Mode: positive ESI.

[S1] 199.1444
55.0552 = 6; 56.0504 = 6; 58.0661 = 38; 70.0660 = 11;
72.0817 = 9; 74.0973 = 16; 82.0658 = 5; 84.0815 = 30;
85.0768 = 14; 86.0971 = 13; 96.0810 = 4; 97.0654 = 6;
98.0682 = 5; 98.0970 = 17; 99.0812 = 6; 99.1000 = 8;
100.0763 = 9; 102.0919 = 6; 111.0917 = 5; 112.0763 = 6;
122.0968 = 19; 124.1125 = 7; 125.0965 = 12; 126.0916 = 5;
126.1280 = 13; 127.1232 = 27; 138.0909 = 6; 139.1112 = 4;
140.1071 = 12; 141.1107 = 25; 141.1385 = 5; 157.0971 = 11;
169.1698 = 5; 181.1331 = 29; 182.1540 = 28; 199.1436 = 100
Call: Small ions: 127.1232 C7H15N2+, 126.1280 C8H16N+, 124.1125 C8H14N+, 111.0917 C6H11N2+, 102.0919 C5H12NO+, 100.0763 C5H10NO+, 99.0812 C6H11O+, 98.0970 C6H12N+, 97.0654 C6H9O+, 96.0810 C6H10N+, 86.0971 C5H12N+, 85.0768 C4H9N2+, 84.0815 C5H10N+, 82.0658 C5H8N+, 74.0973 C4H12N+, 72.0817 C4H10N+, 70.0660 C4H8N+, 58.0661 C3H8N+, 56.0504 C3H6N+, 55.0552 C4H7+. No confident formula. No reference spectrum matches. The spectrum may be mixed. It comes off at 10.1 min. CE 40.

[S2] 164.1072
56.0505 = 10 C3H6N+; 58.0662 = 3 C3H8N+; 70.0660 = 3 C4H8N+ loss of C6H6O; 79.0549 = 2 C6H7+ loss of C4H7NO;
80.0503 = 4 C5H6N+ loss of C5H8O; 82.0657 = 3 C5H8N+ loss of C5H6O; 91.0547 = 3 C7H7+ loss of C3H7NO; 94.0658 = 13 C6H8N+ loss of C4H6O;
102.0556 = 4; 104.0712 = 3; 106.0659 = 4 C7H8N+ loss of C3H6O; 107.0611 = 21;
107.0734 = 20 C7H9N+•; 107.0847 = 3; 108.0688 = 3; 108.0813 = 10 C7H10N+ loss of C3H4O;
119.0858 = 4 C9H11+ loss of CH3NO; 120.0812 = 19 C8H10N+ loss of C2H4O; 121.0764 = 3; 121.0887 = 10 C8H11N+•;
122.0614 = 4 C7H8NO+ loss of C3H6; 122.0716 = 7; 122.0969 = 13; 123.0919 = 3;
131.0730 = 4 C9H9N+•; 134.0969 = 4; 135.0916 = 11; 135.1006 = 10;
136.0764 = 4 C8H10NO+ loss of C2H4; 136.1122 = 7 C9H14N+ loss of CO; 146.0965 = 9 C10H12N+ loss of H2O; 147.0912 = 24;
148.0757 = 2 C9H10NO+ loss of CH4; 149.0837 = 7 C9H11NO+•; 149.1047 = 3; 164.1069 = 100 precursor
Call: Composition C10H14NO+; not identified further. (p = 0.92) The spectrum may be mixed. It comes off at 10.1 min. CE 40.

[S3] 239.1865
56.0505 = 13 C3H6N+; 58.0661 = 100 C3H8N+; 70.0660 = 23 C4H8N+; 71.0500 = 8 C4H7O+;
72.0816 = 15 C4H10N+; 83.0498 = 7 C5H7O+; 84.0815 = 42 C5H10N+; 85.0767 = 22 C4H9N2+;
86.0973 = 8 C5H12N+; 96.0815 = 8 C6H10N+; 98.0969 = 17 C6H12N+; 99.0922 = 12 C5H11N2+;
108.0812 = 8 C7H10N+; 113.1077 = 8 C6H13N2+; 121.1016 = 8 C9H13+; 122.0967 = 11;
124.1123 = 12 C8H14N+; 125.0964 = 27 C8H13O+; 135.0917 = 9; 136.1121 = 8 C9H14N+;
137.1072 = 13 C8H13N2+; 138.1277 = 8 C9H16N+; 139.1122 = 14 C9H15O+; 140.1071 = 8 C8H14NO+ loss of C4H9N3;
164.1433 = 13 C11H18N+ loss of CH5N3O; 166.1226 = 7; 167.1165 = 10; 171.1239 = 10;
177.1387 = 7 C11H17N2+ loss of CH6N2O; 178.1588 = 11; 179.1179 = 16 C10H15N2O+ loss of C2H8N2; 179.1544 = 9 C11H19N2+ loss of CH4N2O;
182.1378 = 9; 182.1535 = 47; 221.2015 = 8; 239.1879 = 52 precursor
Call: Best ion formula, uncertain: C12H23N4O+. Another ion of the same compound would help confirm this. (p = 0.69) The spectrum may be mixed. It comes off at 10.1 min. CE 40.

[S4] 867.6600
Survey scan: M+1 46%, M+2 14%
67.0551 = 28 C5H7+; 69.0706 = 8 C5H9+; 69.8815 = 8; 79.0550 = 22 C6H7+;
81.0707 = 19 C6H9+; 86.0970 = 6 C5H12N+; 91.0548 = 24 C7H7+; 93.0703 = 19 C7H9+;
95.0860 = 19 C7H11+; 95.0916 = 4; 97.0652 = 5 C6H9O+; 105.0701 = 15 C8H9+;
107.0858 = 6 C8H11+; 109.1017 = 8 C8H13+; 119.0854 = 12 C9H11+; 121.1013 = 9 C9H13+;
129.0698 = 6 C10H9+; 131.0855 = 8 C10H11+; 133.1007 = 6; 184.0732 = 6;
203.1796 = 6 C15H23+; 205.1704 = 4 C13H21N2+; 294.3151 = 13; 307.3011 = 5 C21H39O+;
361.2736 = 100 C18H37N2O5+; 392.2912 = 44; 473.7617 = 4; 611.5383 = 14 C36H71N2O5+;
676.5546 = 5
Call: Best ion formula, uncertain: C49H92N2O8P+. (p = 0.51). It comes off at 10.1 min. CE 40.
Possible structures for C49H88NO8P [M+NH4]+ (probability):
0.15 CCCCCC=CCC=CCC=CCC=CCCCC(=O)OC(COC=CCCCCCCCCCCCCCCCC)COP(=O)(O)OCCNC(=O)CCCCC
0.04 CCC=CCC=CCC=CCC=CCCCCCCC(=O)OC(COC=CCCCCCCCCCCCCCC)COP(=O)(O)OCCNC(=O)CCCCCCC
0.04 CCCCCC=CCC=CCC=CCC=CCCCC(=O)OC(COC=CCCCCCCCCCCCC)COP(=O)(O)OCCNC(=O)CCCCCCCCC
0.77 something else

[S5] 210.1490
55.0552 = 9 C4H7+; 56.0505 = 20 C3H6N+; 58.0661 = 47 C3H8N+; 70.0660 = 10 C4H8N+;
72.0816 = 6 C4H10N+; 79.0549 = 4; 81.0580 = 7; 82.0658 = 4 C5H8N+;
84.0815 = 27 C5H10N+; 85.0767 = 5; 86.0971 = 3; 96.0814 = 38 C6H10N+;
97.0765 = 4; 98.0970 = 19 C6H12N+; 108.0814 = 5 C7H10N+; 110.0969 = 7 C7H12N+;
111.0921 = 3; 122.0967 = 6; 124.0761 = 3; 124.0872 = 4;
124.1124 = 5 C8H14N+ loss of C4H6O2; 125.1075 = 6; 126.0917 = 6 C7H12NO+ loss of C5H8O; 136.1120 = 4;
137.1070 = 3; 138.1278 = 38 C9H16N+ loss of C3H4O2; 139.1230 = 9; 141.1387 = 6;
150.0915 = 24 C9H12NO+ loss of C3H8O; 152.1072 = 4 C9H14NO+ loss of C3H6O; 153.1014 = 6; 153.1387 = 100;
167.1544 = 10; 168.1015 = 4; 193.1704 = 4; 210.1474 = 11
Call: Best ion formula, uncertain: C12H20NO2+. The call may need more than this one scan. (p = 0.72) The spectrum may be mixed. It comes off at 10.1 min. CE 40.

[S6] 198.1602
55.0552 = 5 C4H7+; 56.0505 = 5 C3H6N+; 58.0661 = 22 C3H8N+; 67.0551 = 3;
69.0707 = 4 C5H9+; 70.0660 = 6 C4H8N+; 72.0816 = 8 C4H10N+; 81.0706 = 8 C6H9+;
82.0658 = 4; 83.0499 = 6 C5H7O+; 84.0815 = 5 C5H10N+; 95.0862 = 5 C7H11+;
96.0814 = 12 C6H10N+; 97.0654 = 27 C6H9O+; 98.0607 = 4 C5H8NO+; 98.0970 = 45 C6H12N+;
99.0810 = 11 C6H11O+ loss of C4H9N3; 100.0762 = 16 C5H10NO+ loss of C5H10N2; 102.0919 = 18 C5H12NO+ loss of C5H8N2; 110.0968 = 4;
112.0762 = 9 C6H10NO+ loss of C4H10N2; 112.1124 = 4 C7H14N+ loss of C3H6N2O; 122.0967 = 14; 123.0808 = 11 C8H11O+ loss of C2H9N3;
124.1124 = 14 C8H14N+ loss of C2H6N2O; 126.0917 = 12 C7H12NO+ loss of C3H8N2; 137.0963 = 10 C9H13O+ loss of CH7N3; 138.0914 = 11 C8H12NO+ loss of C2H8N2;
138.1279 = 5 C9H16N+ loss of CH4N2O; 140.1070 = 100 C8H14NO+ loss of C2H6N2; 141.0912 = 14; 141.1134 = 3;
156.1384 = 3; 180.1384 = 11; 181.1324 = 4; 198.1629 = 9 precursor
Call: Best ion formula, uncertain: C10H20N3O+. (p = 0.72) The spectrum may be mixed. It comes off at 10.1 min. CE 40.

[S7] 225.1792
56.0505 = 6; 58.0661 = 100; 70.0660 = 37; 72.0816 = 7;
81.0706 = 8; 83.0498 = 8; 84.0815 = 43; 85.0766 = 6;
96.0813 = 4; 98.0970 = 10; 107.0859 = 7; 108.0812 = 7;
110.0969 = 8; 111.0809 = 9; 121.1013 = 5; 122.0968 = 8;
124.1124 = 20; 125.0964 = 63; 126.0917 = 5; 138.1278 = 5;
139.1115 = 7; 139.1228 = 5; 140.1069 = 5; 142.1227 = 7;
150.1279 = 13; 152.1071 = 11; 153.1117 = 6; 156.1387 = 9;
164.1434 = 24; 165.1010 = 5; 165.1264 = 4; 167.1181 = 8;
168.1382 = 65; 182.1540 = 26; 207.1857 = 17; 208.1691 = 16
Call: No confident formula. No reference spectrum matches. The spectrum may be mixed. It comes off at 10.1 min. CE 40.

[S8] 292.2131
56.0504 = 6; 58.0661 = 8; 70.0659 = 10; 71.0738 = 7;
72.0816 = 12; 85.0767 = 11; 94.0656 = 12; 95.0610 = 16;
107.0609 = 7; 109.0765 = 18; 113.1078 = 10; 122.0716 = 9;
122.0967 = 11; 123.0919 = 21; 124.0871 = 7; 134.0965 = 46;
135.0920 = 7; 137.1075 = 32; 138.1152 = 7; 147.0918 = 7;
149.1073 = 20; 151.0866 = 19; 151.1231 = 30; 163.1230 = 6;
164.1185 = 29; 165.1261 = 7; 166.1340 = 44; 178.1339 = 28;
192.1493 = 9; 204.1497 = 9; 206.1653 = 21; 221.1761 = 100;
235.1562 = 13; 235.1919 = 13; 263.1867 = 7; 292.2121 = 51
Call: Small ions: 166.1340 C9H16N3+, 164.1185 C9H14N3+, 163.1230 C10H15N2+, 151.1231 C9H15N2+, 149.1073 C9H13N2+, 147.0918 C9H11N2+, 137.1075 C8H13N2+, 124.0871 C6H10N3+, 123.0919 C7H11N2+, 122.0716 C6H8N3+, 113.1078 C6H13N2+, 109.0765 C6H9N2+, 107.0609 C6H7N2+, 95.0610 C5H7N2+, 85.0767 C4H9N2+, 72.0816 C4H10N+, 70.0659 C4H8N+, 58.0661 C3H8N+, 56.0504 C3H6N+. Candidate ion formulas, none certain: C15H26N5O+ (score 0.32, explains 100%). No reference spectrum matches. The spectrum may be mixed. It comes off at 10.2 min. CE 40.

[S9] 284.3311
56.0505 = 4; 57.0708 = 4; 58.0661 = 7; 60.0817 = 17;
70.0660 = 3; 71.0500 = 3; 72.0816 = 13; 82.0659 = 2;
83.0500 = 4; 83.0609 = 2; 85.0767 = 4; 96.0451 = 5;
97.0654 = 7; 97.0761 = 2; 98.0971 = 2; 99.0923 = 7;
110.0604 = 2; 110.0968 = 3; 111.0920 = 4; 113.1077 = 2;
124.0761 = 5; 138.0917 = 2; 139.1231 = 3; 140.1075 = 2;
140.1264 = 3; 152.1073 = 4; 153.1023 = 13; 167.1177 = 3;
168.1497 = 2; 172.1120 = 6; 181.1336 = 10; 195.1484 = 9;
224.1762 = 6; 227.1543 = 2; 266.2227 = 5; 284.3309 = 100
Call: Best ion formula, uncertain: C19H42N+. The call may need more than this one scan. The spectrum may be mixed. It comes off at 10.2 min. CE 40.

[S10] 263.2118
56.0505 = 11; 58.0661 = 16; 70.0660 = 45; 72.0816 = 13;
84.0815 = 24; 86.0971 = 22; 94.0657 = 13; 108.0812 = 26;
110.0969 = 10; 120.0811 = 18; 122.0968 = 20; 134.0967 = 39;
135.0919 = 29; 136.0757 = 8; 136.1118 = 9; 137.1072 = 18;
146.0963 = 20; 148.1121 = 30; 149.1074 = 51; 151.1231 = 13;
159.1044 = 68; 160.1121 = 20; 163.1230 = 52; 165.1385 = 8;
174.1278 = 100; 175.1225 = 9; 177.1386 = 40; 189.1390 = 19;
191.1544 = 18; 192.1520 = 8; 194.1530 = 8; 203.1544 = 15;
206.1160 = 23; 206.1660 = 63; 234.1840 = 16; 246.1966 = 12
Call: Small ions: 174.1278 C12H16N+, 163.1230 C10H15N2+, 160.1121 C11H14N+, 151.1231 C9H15N2+, 149.1074 C9H13N2+, 148.1121 C10H14N+, 137.1072 C8H13N2+, 120.0811 C8H10N+, 110.0969 C7H12N+, 108.0812 C7H10N+, 94.0657 C6H8N+, 86.0971 C5H12N+, 84.0815 C5H10N+, 72.0816 C4H10N+, 70.0660 C4H8N+, 58.0661 C3H8N+, 56.0505 C3H6N+. No confident formula. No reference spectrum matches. The spectrum may be mixed. It comes off at 10.2 min. CE 40.

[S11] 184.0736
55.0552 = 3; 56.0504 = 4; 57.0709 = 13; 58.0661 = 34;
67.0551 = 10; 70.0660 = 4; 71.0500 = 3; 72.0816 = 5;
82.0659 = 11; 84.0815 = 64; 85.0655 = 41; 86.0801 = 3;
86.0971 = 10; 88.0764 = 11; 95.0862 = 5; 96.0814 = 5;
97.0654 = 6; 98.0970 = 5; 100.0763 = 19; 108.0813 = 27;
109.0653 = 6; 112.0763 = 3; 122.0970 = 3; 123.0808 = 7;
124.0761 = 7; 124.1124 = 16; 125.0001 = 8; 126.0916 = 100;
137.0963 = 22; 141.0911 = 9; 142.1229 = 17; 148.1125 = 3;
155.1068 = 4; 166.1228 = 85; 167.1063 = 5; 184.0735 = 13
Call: Composition C5H15NO4P+; not identified further. A better scan would help confirm this. The spectrum may be mixed. It comes off at 10.2 min. CE 40.

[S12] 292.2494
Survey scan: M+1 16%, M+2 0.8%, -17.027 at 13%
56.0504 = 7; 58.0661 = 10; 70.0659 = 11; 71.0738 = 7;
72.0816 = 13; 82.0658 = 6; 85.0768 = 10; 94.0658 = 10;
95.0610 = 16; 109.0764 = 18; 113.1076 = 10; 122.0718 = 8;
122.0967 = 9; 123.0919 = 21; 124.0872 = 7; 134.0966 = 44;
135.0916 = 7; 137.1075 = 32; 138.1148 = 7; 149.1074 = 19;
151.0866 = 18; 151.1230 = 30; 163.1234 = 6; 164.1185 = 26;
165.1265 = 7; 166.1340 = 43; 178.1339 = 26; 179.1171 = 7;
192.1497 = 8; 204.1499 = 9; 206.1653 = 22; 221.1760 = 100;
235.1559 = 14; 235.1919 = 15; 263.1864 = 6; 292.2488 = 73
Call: Small ions: 166.1340 C9H16N3+, 164.1185 C9H14N3+, 163.1234 C10H15N2+, 151.1230 C9H15N2+, 149.1074 C9H13N2+, 137.1075 C8H13N2+, 124.0872 C6H10N3+, 123.0919 C7H11N2+, 122.0718 C6H8N3+, 113.1076 C6H13N2+, 109.0764 C6H9N2+, 95.0610 C5H7N2+, 85.0768 C4H9N2+, 82.0658 C5H8N+, 72.0816 C4H10N+, 70.0659 C4H8N+, 58.0661 C3H8N+, 56.0504 C3H6N+. No confident formula. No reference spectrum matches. It comes off at 10.2 min. CE 40.

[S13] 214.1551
55.0188 = 8 C3H3O+; 55.0552 = 10 C4H7+; 56.0504 = 7 C3H6N+; 58.0661 = 100 C3H8N+;
69.0707 = 9 C5H9+; 70.0659 = 15 C4H8N+; 72.0815 = 6 C4H10N+; 81.0707 = 6 C6H9+;
83.0499 = 6 C5H7O+; 83.0864 = 4 C6H11+; 84.0815 = 54 C5H10N+; 85.0655 = 6 C5H9O+;
85.0767 = 5 C4H9N2+; 86.0971 = 14 C5H12N+; 93.0705 = 7 C7H9+; 95.0860 = 6 C7H11+;
96.0450 = 5 C5H6NO+; 97.0654 = 10 C6H9O+; 98.0970 = 12 C6H12N+; 99.0811 = 14 C6H11O+;
99.0920 = 8 C5H11N2+; 110.0970 = 5 C7H12N+; 111.0809 = 16 C7H11O+; 112.1125 = 6 C7H14N+;
121.1015 = 29 C9H13+ loss of CH7N3O2; 128.1073 = 18 C7H14NO+ loss of C3H6N2O; 129.0911 = 6 C7H13O2+ loss of C3H7N3; 130.0502 = 6;
136.0758 = 6 C8H10NO+ loss of C2H10N2O; 139.1118 = 13 C9H15O+ loss of CH5N3O; 153.1017 = 7; 154.1227 = 77 C9H16NO+ loss of CH4N2O;
156.1385 = 8 C9H18NO+ loss of CH2N2O; 196.1454 = 12 C10H18N3O+ loss of H2O; 196.1705 = 39; 214.1564 = 86 precursor
Call: Best ion formula, uncertain: C10H20N3O2+. (p = 0.76) The spectrum may be mixed. It comes off at 10.2 min. CE 40.

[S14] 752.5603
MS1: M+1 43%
53.0395 = 4; 55.0187 = 3; 55.0552 = 10 C4H7+; 57.0345 = 6 C3H5O+;
57.0709 = 4 C4H9+; 67.0551 = 34 C5H7+; 69.0344 = 4; 69.0707 = 14 C5H9+;
79.0550 = 28 C6H7+; 81.0706 = 27 C6H9+; 83.0861 = 4 C6H11+; 84.0815 = 3;
91.0549 = 33 C7H7+; 93.0705 = 20 C7H9+; 95.0861 = 20 C7H11+; 97.0654 = 8 C6H9O+;
97.1017 = 3; 105.0704 = 17 C8H9+; 107.0861 = 10 C8H11+; 109.1016 = 6 C8H13+;
117.0702 = 8 C9H9+; 119.0858 = 15 C9H11+; 121.1015 = 8 C9H13+; 129.0547 = 6 C6H9O3+;
129.0700 = 4; 131.0855 = 8 C10H11+; 133.1013 = 11 C10H13+; 135.1171 = 5 C10H15+;
145.1008 = 5; 157.1011 = 4; 203.1794 = 9; 269.2256 = 5;
294.3151 = 13; 307.2995 = 5; 361.2736 = 100; 392.2920 = 43
Call: Composition C43H79NO7P+; not identified further. Likely class: Glycerophospholipids. (p = 0.97). It comes off at 10.3 min. CE 40.

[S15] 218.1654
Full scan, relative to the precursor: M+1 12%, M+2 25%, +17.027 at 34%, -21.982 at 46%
120.0812 = 12 C8H10N+ loss of C5H10N2; 122.0968 = 2; 123.1001 = 2; 134.0966 = 86;
135.1044 = 21; 146.0961 = 2; 147.0918 = 11 C9H11N2+ loss of C4H9N; 159.0915 = 2;
160.0991 = 3; 160.1121 = 2; 161.1072 = 58; 162.1152 = 30 C10H14N2+•;
175.1227 = 4; 176.1066 = 8; 201.1456 = 3; 203.1405 = 3;
218.1653 = 100 precursor
Call: Best ion formula, uncertain: C13H20N3+. (p = 0.54). It comes off at 10.3 min. CE 40.

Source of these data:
Organism: Mus musculus
Acquired on: Thermo Q Exactive Plus Orbitrap
Run details: material: heart; treatment: sham surgery (control); method: positive ion mode, reversed phase C18; genotype: Fgf21 floxed control (wild type); time: 8 weeks post-surgery; sample source: Heart
Study: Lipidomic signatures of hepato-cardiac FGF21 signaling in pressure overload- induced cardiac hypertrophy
